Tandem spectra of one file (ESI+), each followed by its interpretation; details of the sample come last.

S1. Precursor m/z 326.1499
121.015|3
137.009|5
153.001|5
155.018|19
167.061|21
168.062|3
171.013|64
172.011|5
173.010|5
185.069|100 C11H9N2O+
186.076|8
194.066|4
195.050|4
213.065|36 C12H9N2O2+
214.066|6
221.103|4
237.100|5 C15H13N2O+ loss of C3H7NO2
280.143|46 C17H18N3O+ loss of CH2O2
281.150|9
303.178|6
Interpretation: C18H20N3O3+; most likely C18H19N3O3 as [M+H]+. No structure assigned. A better scan would help confirm this. RT 8.8 min.
Ranked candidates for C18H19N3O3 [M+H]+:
- CC(C)CC(NC(=O)c1cc2c(cn1)[nH]c1ccccc12)C(=O)O 46%
- CCC(C)C(NC(=O)c1cc2c(cn1)[nH]c1ccccc12)C(=O)O 6%
- something else 48%

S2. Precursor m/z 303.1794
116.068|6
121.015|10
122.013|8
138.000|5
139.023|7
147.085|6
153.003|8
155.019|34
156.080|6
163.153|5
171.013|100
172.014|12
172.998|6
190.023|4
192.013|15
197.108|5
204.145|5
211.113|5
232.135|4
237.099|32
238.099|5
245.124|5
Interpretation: By mass alone: 163.153 C6H19N4O+, 156.080 C11H10N+. RT 8.8 min.

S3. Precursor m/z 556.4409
133.084|100 C6H13O3+
134.087|5
138.053|3
175.098|5
177.111|37 C8H17O4+
221.133|5
234.106|3
239.146|5 C10H23O6+
283.175|8
284.108|4
284.172|3
299.103|3
309.193|4
327.203|6
371.225|39 C16H35O9+
372.232|8
373.224|4
Interpretation: [M+NH4]+ of C28H58O9; a weak lead is Octaethylene glycol monododecyl ether, CCCCCCCCCCCCOCCOCCOCCOCCOCCOCCOCCOCCO or something close to it. Likely class: Organooxygen compounds. RT 9.1 min.
Ranked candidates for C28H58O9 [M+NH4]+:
- Octaethylene glycol monododecyl ether, CCCCCCCCCCCCOCCOCCOCCOCCOCCOCCOCCOCCO 64%
- something else 36%

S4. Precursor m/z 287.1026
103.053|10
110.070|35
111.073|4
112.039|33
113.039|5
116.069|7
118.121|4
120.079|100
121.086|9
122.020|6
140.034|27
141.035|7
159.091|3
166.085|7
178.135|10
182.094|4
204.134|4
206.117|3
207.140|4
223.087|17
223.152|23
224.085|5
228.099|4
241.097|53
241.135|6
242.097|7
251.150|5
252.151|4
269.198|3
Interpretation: Neutral losses: CH2O2 + H2O to 223.087. By mass alone: 120.079 C8H10N+, 116.069 C5H10NO2+, 112.039 C5H6NO2+. Often a marker: 120.079 (phenylalanine immonium); isomers are possible. RT 8.4 min.

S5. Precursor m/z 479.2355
123.115|16 C9H15+
124.120|4
141.014|32 C4H6NaO4+
174.124|16 C10H17NNa+
188.144|8
206.057|3
222.075|5 C11H12NO4+
263.124|100
264.130|19
265.105|6 C14H17O5+
285.175|3
310.122|48 C13H21NNaO6+
311.128|11
385.233|26
386.234|7
387.209|3
432.236|29
433.242|6
434.213|7 C21H33NNaO7+ loss of CH3NO
435.195|4 C21H32NaO8+ loss of CH4N2
477.264|7
Interpretation: C22H36N2NaO8+; most likely C22H36N2O8 as [M+Na]+. No structure assigned. RT 8.7 min.

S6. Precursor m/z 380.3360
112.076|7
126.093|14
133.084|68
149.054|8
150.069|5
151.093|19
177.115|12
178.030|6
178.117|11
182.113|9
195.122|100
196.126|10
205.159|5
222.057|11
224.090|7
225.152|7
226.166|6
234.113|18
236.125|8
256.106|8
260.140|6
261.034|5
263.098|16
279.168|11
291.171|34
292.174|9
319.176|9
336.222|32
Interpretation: Best ion formula, uncertain: C20H46NO5+. RT 9.2 min.

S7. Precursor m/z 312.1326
98.094|4
110.061|3
112.038|4
120.081|9 C8H10N+
133.043|4
149.122|3
167.054|7
176.065|3
185.069|100 C11H9N2O+
186.073|24
194.082|4
195.048|11
213.066|35
214.116|4
218.071|3
248.114|16 C13H16N2O3+•
266.079|4
266.127|56 C16H16N3O+ loss of CH2O2
267.130|14
308.871|3
312.137|6
Interpretation: [M+H]+ of C17H17N3O3; best candidate, uncertain: CC(C)C(NC(=O)c1cc2c(cn1)[nH]c1ccccc12)C(=O)O. RT 8.7 min.
Ranked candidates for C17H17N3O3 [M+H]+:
- CC(C)C(NC(=O)c1cc2c(cn1)[nH]c1ccccc12)C(=O)O 55%
- CC(C)C(NC(=O)c1nccc2c1[nH]c1ccccc12)C(=O)O (in silico) 5%
- something else 40%

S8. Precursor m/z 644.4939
127.087|6
132.080|7
133.084|100 C6H13O3+
134.089|13
135.078|6 C9H11O+
157.062|6 C11H9O+
158.973|12
177.111|91 C8H17O4+
178.114|10
221.137|24 C10H21O5+
222.143|9
225.092|7
234.104|6
239.143|9
241.082|10
244.126|9
254.192|6
265.132|6
265.165|7
283.130|7
283.171|7 C12H27O7+
284.159|6
323.166|6 C14H27O8+
326.199|10
349.104|6
354.151|8
371.165|8
395.262|8
415.252|11 C18H39O10+
436.251|7
459.278|67 C20H43O11+
460.284|19
461.279|7
480.156|6
641.213|6
644.502|17
Interpretation: Likely CCCCCCCCCCCCOCCOCCOCCOCCOCCOCCOCCOCCOCCOCCO or a close isomer (C32H66O11, [M+NH4]+). Likely class: Organooxygen compounds. RT 9.0 min.
Ranked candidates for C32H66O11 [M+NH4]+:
- CCCCCCCCCCCCOCCOCCOCCOCCOCCOCCOCCOCCOCCOCCO 71%
- something else 29%

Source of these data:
Species: Staphylococcus aureus
Instrument: maXis
Sample: strain: JE2; material: culture supernatant XAD16 extract; setting: anaerobic culture; treatment: monoculture; method: C18 reversed phase, ESI positive, maXis Q-TOF; medium: BHI liquid medium
Dataset: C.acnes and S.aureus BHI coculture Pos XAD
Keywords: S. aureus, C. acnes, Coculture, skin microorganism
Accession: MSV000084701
